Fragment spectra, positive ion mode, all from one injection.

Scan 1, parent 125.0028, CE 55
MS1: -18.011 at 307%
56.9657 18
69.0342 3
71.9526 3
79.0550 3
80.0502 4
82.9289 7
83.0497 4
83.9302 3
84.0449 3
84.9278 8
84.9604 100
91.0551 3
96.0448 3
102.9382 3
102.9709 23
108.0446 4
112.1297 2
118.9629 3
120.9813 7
Reads as inorganic or metal-containing ion. Confidence 0.80. Retention time: 2.5 min.

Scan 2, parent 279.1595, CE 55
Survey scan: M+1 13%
56.9656 6
57.0707 6 C4H9+
84.9604 10
90.0292 4
102.0510 4
121.0285 4
121.9550 4
149.0236 100 C8H5O3+
160.0276 3
174.9855 5
183.9243 3
194.9659 4
204.9546 10
207.9276 3
235.2640 4
Tentatively Dibutyl phthalate, CCCCOC(=O)c1ccccc1C(=O)OCCCC or a related isomer (C16H22O4, [M+H]+). Class: Benzene and substituted derivatives. Confidence 0.60. Retention time: 2.5 min.
Ranked candidates for C16H22O4 [M+H]+: Dibutyl phthalate, CCCCOC(=O)c1ccccc1C(=O)OCCCC (39%) | O=C1CCC2(CC1)OOC1(O2)C2CC3CC(C2)CC1C3 (22%) | Diisobutyl phthalate, CC(C)COC(=O)c1ccccc1C(=O)OCC(C)C (10%) | Octyl hydrogen phthalate, CCCCCCCCOC(=O)c1ccccc1C(=O)O (5%) | something else (24%)

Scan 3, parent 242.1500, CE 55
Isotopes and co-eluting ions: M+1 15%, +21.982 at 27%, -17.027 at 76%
56.9658 8
57.0708 8 C4H9+
69.0705 12 C5H9+
70.0659 8 C4H8N+
81.0704 7 C6H9+
84.0451 97 C4H6NO+
84.9604 25
86.0971 100 C5H12N+
97.0082 29
120.0239 7
124.0191 16
129.0663 13 C5H9N2O2+
155.9002 72
173.9109 10
176.9453 7
177.0333 9
182.9024 9
194.9561 9
197.1283 9
204.9400 10
206.0909 10
206.1005 13
Tentative composition C11H20N3O3+. Confidence 0.61. Retention time: 2.5 min.

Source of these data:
Organism: Bacteroides fragilis
MS platform: Thermo Q-Exactive HF
Preparation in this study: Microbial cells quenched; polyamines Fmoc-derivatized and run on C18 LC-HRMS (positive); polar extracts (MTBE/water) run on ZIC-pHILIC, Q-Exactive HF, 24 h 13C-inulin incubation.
Sample metadata: method: Fmoc-derivatization-LC-HRMS; treatment: 13C-labelled inulin tracer; material: microbial cells; time: 24 h; strain: ATCC 25285
Data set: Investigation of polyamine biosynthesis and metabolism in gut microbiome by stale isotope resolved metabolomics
